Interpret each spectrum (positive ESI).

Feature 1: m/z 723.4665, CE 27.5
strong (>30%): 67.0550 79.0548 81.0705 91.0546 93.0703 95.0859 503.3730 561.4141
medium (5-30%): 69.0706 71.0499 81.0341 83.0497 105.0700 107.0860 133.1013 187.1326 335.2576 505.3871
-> Best ion formula, uncertain: C40H67O11+. Confidence 0.56.
Peak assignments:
561.4141 C34H57O6+
505.3871 C31H53O5+
503.3730 C31H51O5+
335.2576 C21H35O3+
187.1326 C10H19O3+
133.1013 C10H13+
107.0860 C8H11+
105.0700 C8H9+
95.0859 C7H11+
93.0703 C7H9+
91.0546 C7H7+
83.0497 C5H7O+
81.0705 C6H9+
81.0341 C5H5O+
79.0548 C6H7+
71.0499 C4H7O+
69.0706 C5H9+
67.0550 C5H7+

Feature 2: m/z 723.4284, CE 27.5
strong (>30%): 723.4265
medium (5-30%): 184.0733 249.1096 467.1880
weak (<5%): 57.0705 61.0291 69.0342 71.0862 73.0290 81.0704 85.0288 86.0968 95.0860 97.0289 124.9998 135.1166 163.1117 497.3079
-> Low-mass fragments fit 163.1117 C11H15O+, 135.1166 C10H15+, 97.0289 C5H5O2+, 95.0860 C7H11+, 86.0968 C5H12N+, 85.0288 C4H5O2+, 81.0704 C6H9+.

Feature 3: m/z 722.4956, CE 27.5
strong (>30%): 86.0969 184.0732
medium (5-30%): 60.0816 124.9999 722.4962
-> Tentatively the lipid PC 29:1;O2 (C37H72NO10P, [M+H]+). Confidence 0.52.
Peak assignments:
722.4962 C37H73NO10P+ (precursor)
184.0732 C5H15NO4P+
124.9999 C2H6O4P+
86.0969 C5H12N+
60.0816 C3H10N+

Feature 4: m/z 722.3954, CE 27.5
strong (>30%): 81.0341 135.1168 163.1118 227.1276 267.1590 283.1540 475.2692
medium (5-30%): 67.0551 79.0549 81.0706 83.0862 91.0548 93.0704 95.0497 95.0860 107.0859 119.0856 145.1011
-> Best ion formula, uncertain: C34H60NO15+. Confidence 0.63.
Peak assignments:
283.1540 C15H23O5+
267.1590 C15H23O4+
227.1276 C12H19O4+
163.1118 C11H15O+
145.1011 C11H13+
135.1168 C10H15+
119.0856 C9H11+
107.0859 C8H11+
95.0860 C7H11+
95.0497 C6H7O+
93.0704 C7H9+
91.0548 C7H7+
83.0862 C6H11+
81.0706 C6H9+
81.0341 C5H5O+
79.0549 C6H7+
67.0551 C5H7+

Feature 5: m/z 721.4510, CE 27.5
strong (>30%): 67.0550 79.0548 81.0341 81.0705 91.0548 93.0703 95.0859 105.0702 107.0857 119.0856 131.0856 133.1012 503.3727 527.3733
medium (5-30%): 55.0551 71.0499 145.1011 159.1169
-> Best ion formula, uncertain: C40H65O11+. Confidence 0.56.
Peak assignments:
527.3733 C33H51O5+
503.3727 C31H51O5+
159.1169 C12H15+
145.1011 C11H13+
133.1012 C10H13+
131.0856 C10H11+
119.0856 C9H11+
107.0857 C8H11+
105.0702 C8H9+
95.0859 C7H11+
93.0703 C7H9+
91.0548 C7H7+
81.0705 C6H9+
81.0341 C5H5O+
79.0548 C6H7+
71.0499 C4H7O+
67.0550 C5H7+
55.0551 C4H7+

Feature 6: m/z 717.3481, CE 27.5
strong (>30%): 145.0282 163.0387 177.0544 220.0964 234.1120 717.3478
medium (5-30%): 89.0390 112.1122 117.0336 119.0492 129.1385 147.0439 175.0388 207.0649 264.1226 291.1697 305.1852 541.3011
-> Best ion formula, uncertain: C39H49N4O9+. Class: Cinnamic acids and derivatives. Confidence 0.55.
Peak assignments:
717.3478 C39H49N4O9+ (precursor)
541.3011 C29H41N4O6+
305.1852 C17H25N2O3+
291.1697 C16H23N2O3+
264.1226 C14H18NO4+
234.1120 C13H16NO3+
220.0964 C12H14NO3+
207.0649 C11H11O4+
177.0544 C10H9O3+
175.0388 C10H7O3+
163.0387 C9H7O3+
147.0439 C9H7O2+
145.0282 C9H5O2+
129.1385 C7H17N2+
119.0492 C8H7O+
117.0336 C8H5O+
112.1122 C7H14N+
89.0390 C7H5+

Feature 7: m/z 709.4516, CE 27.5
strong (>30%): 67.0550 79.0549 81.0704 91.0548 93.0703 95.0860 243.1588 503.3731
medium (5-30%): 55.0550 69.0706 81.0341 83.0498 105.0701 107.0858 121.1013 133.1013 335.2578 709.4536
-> Best ion formula, uncertain: C39H65O11+. Confidence 0.63.
Peak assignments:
709.4536 C39H65O11+ (precursor)
503.3731 C31H51O5+
335.2578 C21H35O3+
243.1588 C13H23O4+
133.1013 C10H13+
121.1013 C9H13+
107.0858 C8H11+
105.0701 C8H9+
95.0860 C7H11+
93.0703 C7H9+
91.0548 C7H7+
83.0498 C5H7O+
81.0704 C6H9+
81.0341 C5H5O+
79.0549 C6H7+
69.0706 C5H9+
67.0550 C5H7+
55.0550 C4H7+

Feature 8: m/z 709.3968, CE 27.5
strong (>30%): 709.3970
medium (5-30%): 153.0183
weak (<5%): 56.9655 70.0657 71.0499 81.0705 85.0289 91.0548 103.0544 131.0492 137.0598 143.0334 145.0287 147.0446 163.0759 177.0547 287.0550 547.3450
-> Losses from the precursor: C6H10O5 to 547.3450. Low-mass fragments fit 137.0598 C8H9O2+, 103.0544 C8H7+, 85.0289 C4H5O2+.

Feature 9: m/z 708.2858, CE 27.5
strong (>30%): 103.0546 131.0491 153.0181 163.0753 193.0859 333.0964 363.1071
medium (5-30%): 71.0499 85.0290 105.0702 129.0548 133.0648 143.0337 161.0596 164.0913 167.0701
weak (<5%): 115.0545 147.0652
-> Best ion formula, uncertain: C34H46NO15+. Confidence 0.55.
Peak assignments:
363.1071 C18H19O8+
333.0964 C17H17O7+
193.0859 C11H13O3+
167.0701 C9H11O3+
164.0913 C6H14NO4+
163.0753 C10H11O2+
161.0596 C10H9O2+
153.0181 C7H5O4+
147.0652 C6H11O4+
143.0337 C6H7O4+
133.0648 C9H9O+
131.0491 C9H7O+
129.0548 C6H9O3+
115.0545 C9H7+
105.0702 C8H9+
103.0546 C8H7+
85.0290 C4H5O2+
71.0499 C4H7O+

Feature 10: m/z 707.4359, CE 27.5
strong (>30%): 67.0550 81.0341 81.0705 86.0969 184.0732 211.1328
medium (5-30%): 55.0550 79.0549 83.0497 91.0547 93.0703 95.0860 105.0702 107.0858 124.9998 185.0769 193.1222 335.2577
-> Low-mass fragments fit 107.0858 C8H11+, 105.0702 C8H9+, 95.0860 C7H11+, 93.0703 C7H9+, 91.0547 C7H7+, 86.0969 C5H12N+, 83.0497 C5H7O+, 81.0341 C5H5O+.

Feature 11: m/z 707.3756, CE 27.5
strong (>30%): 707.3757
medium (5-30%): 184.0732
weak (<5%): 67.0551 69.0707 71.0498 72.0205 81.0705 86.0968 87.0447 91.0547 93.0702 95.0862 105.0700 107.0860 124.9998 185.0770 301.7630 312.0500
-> Low-mass fragments fit 107.0860 C8H11+, 105.0700 C8H9+, 93.0702 C7H9+, 91.0547 C7H7+, 86.0968 C5H12N+.

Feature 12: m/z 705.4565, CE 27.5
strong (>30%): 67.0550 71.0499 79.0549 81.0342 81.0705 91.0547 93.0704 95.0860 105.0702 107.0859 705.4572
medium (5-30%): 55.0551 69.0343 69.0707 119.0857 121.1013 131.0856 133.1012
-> Low-mass fragments fit 133.1012 C10H13+, 131.0856 C10H11+, 121.1013 C9H13+, 119.0857 C9H11+, 107.0859 C8H11+, 105.0702 C8H9+, 95.0860 C7H11+, 93.0704 C7H9+, 91.0547 C7H7+.

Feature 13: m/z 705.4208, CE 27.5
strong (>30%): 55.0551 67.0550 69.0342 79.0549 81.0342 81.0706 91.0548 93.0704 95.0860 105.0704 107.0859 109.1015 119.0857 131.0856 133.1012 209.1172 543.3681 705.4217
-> Losses from the precursor: C6H10O5 to 543.3681. Low-mass fragments fit 133.1012 C10H13+, 131.0856 C10H11+, 119.0857 C9H11+, 109.1015 C8H13+, 107.0859 C8H11+, 105.0704 C8H9+, 95.0860 C7H11+, 93.0704 C7H9+.

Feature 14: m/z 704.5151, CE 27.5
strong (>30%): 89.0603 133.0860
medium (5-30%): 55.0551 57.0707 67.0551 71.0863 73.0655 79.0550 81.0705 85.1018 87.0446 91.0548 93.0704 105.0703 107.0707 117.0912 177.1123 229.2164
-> [M+NH4]+ of C34H70O13; a weak lead is CCCCCCCCCCOCCOCCOCCOCCOCCOCCOCCOCCOCCOCCOCCOCCO or something close to it. Class: Organooxygen compounds. Confidence 0.55.
Candidates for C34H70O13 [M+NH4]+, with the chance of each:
CCCCCCCCCCOCCOCCOCCOCCOCCOCCOCCOCCOCCOCCOCCOCCO, p=55%
other, p=45%
Peak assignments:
229.2164 C14H29O2+
177.1123 C8H17O4+
133.0860 C6H13O3+
117.0912 C6H13O2+
107.0707 C4H11O3+
105.0703 C8H9+
93.0704 C7H9+
91.0548 C7H7+
89.0603 C4H9O2+
87.0446 C4H7O2+
85.1018 C6H13+
81.0705 C6H9+
79.0550 C6H7+
73.0655 C4H9O+
71.0863 C5H11+
67.0551 C5H7+
57.0707 C4H9+
55.0551 C4H7+

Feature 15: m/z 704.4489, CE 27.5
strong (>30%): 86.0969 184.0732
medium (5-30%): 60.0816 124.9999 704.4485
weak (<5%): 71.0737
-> Tentatively the lipid PC 28:3;O2 (C36H66NO10P, [M+H]+). Confidence 0.66.
Peak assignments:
704.4485 C36H67NO10P+ (precursor)
184.0732 C5H15NO4P+
124.9999 C2H6O4P+
86.0969 C5H12N+
60.0816 C3H10N+

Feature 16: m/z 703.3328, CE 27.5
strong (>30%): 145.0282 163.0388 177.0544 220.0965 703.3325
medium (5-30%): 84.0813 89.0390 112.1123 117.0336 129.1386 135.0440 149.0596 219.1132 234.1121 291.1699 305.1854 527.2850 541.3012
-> Ion C38H47N4O9+, likely [M+H]+ of C38H46N4O9; structure open. Class: Cinnamic acids and derivatives. Confidence 0.83.
Candidates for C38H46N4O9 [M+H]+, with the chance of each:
COc1cc(C=CC(=O)N(C(=O)C=Cc2ccc(O)c(O)c2)C(CCNCCCCNCCCN)C(=O)C=Cc2ccc(O)c(O)c2)ccc1O, p=39%
other, p=61%
Peak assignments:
703.3325 C38H47N4O9+ (precursor)
541.3012 C29H41N4O6+
527.2850 C28H39N4O6+
305.1854 C17H25N2O3+
291.1699 C16H23N2O3+
234.1121 C13H16NO3+
220.0965 C12H14NO3+
219.1132 C12H15N2O2+
177.0544 C10H9O3+
163.0388 C9H7O3+
149.0596 C9H9O2+
145.0282 C9H5O2+
135.0440 C8H7O2+
129.1386 C7H17N2+
117.0336 C8H5O+
112.1123 C7H14N+
89.0390 C7H5+
84.0813 C5H10N+

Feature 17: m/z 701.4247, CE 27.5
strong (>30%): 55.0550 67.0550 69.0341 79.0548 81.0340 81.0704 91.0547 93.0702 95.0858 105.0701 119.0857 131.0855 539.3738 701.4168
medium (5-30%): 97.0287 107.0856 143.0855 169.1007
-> Formula candidates: C40H61O10+ (score 0.57, explains 79%). Top candidate: [M+H]+ of C40H60O10. Under C40H61O10+: fragments: 539.3738 C34H51O5+, 169.1007 C13H13+, 143.0855 C11H11+, 131.0855 C10H11+, 119.0857 C9H11+, 107.0856 C8H11+, 105.0701 C8H9+, 97.0287 C5H5O2+, 95.0858 C7H11+, 93.0702 C7H9+, 91.0547 C7H7+, 81.0704 C6H9+, 81.0340 C5H5O+, 79.0548 C6H7+, 69.0341 C4H5O+, 67.0550 C5H7+, 55.0550 C4H7+. Losses from the precursor: C6H10O5 to 539.3738.

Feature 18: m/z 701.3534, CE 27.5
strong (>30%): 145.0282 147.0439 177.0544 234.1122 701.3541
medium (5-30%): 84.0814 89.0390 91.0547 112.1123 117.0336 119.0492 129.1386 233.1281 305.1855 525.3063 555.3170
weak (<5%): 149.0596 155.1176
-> Tentatively COc1cc(C=CC(=O)NCCCNCCCCN(CCCNC(=O)C=Cc2ccc(O)c(OC)c2)C(=O)C=Cc2ccc(O)cc2)ccc1O (C39H48N4O8, [M+H]+). Class: Cinnamic acids and derivatives. Confidence 0.55.
Candidates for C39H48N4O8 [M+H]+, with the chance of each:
COc1cc(C=CC(=O)NCCCNCCCCN(CCCNC(=O)C=Cc2ccc(O)c(OC)c2)C(=O)C=Cc2ccc(O)cc2)ccc1O, p=55%
other, p=45%
Peak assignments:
701.3541 C39H49N4O8+ (precursor)
555.3170 C30H43N4O6+
525.3063 C29H41N4O5+
305.1855 C17H25N2O3+
234.1122 C13H16NO3+
233.1281 C13H17N2O2+
177.0544 C10H9O3+
155.1176 C8H15N2O+
149.0596 C9H9O2+
147.0439 C9H7O2+
145.0282 C9H5O2+
129.1386 C7H17N2+
119.0492 C8H7O+
117.0336 C8H5O+
112.1123 C7H14N+
91.0547 C7H7+
89.0390 C7H5+
84.0814 C5H10N+

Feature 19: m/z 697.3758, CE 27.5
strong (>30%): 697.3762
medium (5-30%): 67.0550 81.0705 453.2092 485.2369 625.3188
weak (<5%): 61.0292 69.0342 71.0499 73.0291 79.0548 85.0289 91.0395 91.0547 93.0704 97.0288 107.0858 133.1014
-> Best ion formula, uncertain: C34H58NaO13+. Confidence 0.56.
Peak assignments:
697.3762 C34H58NaO13+ (precursor)
625.3188 C30H50NaO12+
453.2092 C21H34NaO9+
133.1014 C10H13+
107.0858 C8H11+
97.0288 C5H5O2+
93.0704 C7H9+
91.0547 C7H7+
91.0395 C3H7O3+
85.0289 C4H5O2+
81.0705 C6H9+
79.0548 C6H7+
73.0291 C3H5O2+
71.0499 C4H7O+
69.0342 C4H5O+
67.0550 C5H7+
61.0292 C2H5O2+

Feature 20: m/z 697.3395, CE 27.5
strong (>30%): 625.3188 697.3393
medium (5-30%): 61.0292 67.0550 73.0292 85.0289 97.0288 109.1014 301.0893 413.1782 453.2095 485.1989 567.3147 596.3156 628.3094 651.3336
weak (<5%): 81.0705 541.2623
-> Formula candidates: C33H54NaO14+ (score 0.22, explains 80%). Low-mass fragments fit 109.1014 C8H13+, 97.0288 C5H5O2+, 85.0289 C4H5O2+.

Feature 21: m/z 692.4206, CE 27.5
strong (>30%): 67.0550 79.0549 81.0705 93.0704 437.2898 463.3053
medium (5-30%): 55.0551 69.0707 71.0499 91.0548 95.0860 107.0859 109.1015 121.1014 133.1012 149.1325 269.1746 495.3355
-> Best ion formula, uncertain: C34H62NO13+. Confidence 0.63.
Peak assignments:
495.3355 C31H45NO4+•
437.2898 C25H41O6+
269.1746 C15H25O4+
149.1325 C11H17+
133.1012 C10H13+
121.1014 C9H13+
109.1015 C8H13+
107.0859 C8H11+
95.0860 C7H11+
93.0704 C7H9+
91.0548 C7H7+
81.0705 C6H9+
79.0549 C6H7+
71.0499 C4H7O+
69.0707 C5H9+
67.0550 C5H7+
55.0551 C4H7+

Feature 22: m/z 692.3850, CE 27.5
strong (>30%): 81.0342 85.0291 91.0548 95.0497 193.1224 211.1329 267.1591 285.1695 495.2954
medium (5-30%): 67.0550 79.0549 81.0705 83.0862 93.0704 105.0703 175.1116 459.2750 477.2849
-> Tentatively the lipid MGDG 24:4;O4 (C33H54O14, [M+NH4]+). Confidence 0.56.
Peak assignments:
495.2954 C27H43O8+
285.1695 C15H25O5+
267.1591 C15H23O4+
211.1329 C12H19O3+
193.1224 C12H17O2+
175.1116 C12H15O+
105.0703 C8H9+
95.0497 C6H7O+
93.0704 C7H9+
91.0548 C7H7+
85.0291 C4H5O2+
83.0862 C6H11+
81.0705 C6H9+
81.0342 C5H5O+
79.0549 C6H7+
67.0550 C5H7+

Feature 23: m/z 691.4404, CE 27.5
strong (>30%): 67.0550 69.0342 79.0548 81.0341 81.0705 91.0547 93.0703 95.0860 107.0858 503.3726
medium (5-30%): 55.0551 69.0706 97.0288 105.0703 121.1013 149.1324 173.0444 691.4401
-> Best ion formula, uncertain: C39H63O10+. Confidence 0.56.
Peak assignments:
691.4401 C39H63O10+ (precursor)
503.3726 C31H51O5+
173.0444 C7H9O5+
149.1324 C11H17+
121.1013 C9H13+
107.0858 C8H11+
105.0703 C8H9+
97.0288 C5H5O2+
95.0860 C7H11+
93.0703 C7H9+
91.0547 C7H7+
81.0705 C6H9+
81.0341 C5H5O+
79.0548 C6H7+
69.0706 C5H9+
69.0342 C4H5O+
67.0550 C5H7+
55.0551 C4H7+

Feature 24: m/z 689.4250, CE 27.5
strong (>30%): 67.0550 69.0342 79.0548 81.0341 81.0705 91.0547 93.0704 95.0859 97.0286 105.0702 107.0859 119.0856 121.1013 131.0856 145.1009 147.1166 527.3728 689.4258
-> Losses from the precursor: C6H10O5 to 527.3728. Low-mass fragments fit 147.1166 C11H15+, 145.1009 C11H13+, 131.0856 C10H11+, 121.1013 C9H13+, 119.0856 C9H11+, 107.0859 C8H11+, 105.0702 C8H9+, 97.0286 C5H5O2+, 95.0859 C7H11+, 93.0704 C7H9+, 91.0547 C7H7+.

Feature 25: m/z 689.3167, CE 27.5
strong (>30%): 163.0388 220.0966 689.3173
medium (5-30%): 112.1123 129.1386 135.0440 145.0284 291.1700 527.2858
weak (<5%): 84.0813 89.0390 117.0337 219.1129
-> Best ion formula, uncertain: C37H45N4O9+. Confidence 0.75.
Candidates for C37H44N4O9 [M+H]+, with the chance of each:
NCCCN(CCCCN(CCCNC(=O)C=Cc1ccc(O)c(O)c1)C(=O)C=Cc1ccc(O)c(O)c1)C(=O)C=Cc1ccc(O)c(O)c1, p=39%
NCCCNCCCCNCCC(C(=O)C=Cc1ccc(O)c(O)c1)N(C(=O)C=Cc1ccc(O)c(O)c1)C(=O)C=Cc1ccc(O)c(O)c1, p=20%
other, p=41%
Peak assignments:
689.3173 C37H45N4O9+ (precursor)
527.2858 C28H39N4O6+
291.1700 C16H23N2O3+
220.0966 C12H14NO3+
219.1129 C12H15N2O2+
163.0388 C9H7O3+
145.0284 C9H5O2+
135.0440 C8H7O2+
129.1386 C7H17N2+
117.0337 C8H5O+
112.1123 C7H14N+
89.0390 C7H5+
84.0813 C5H10N+
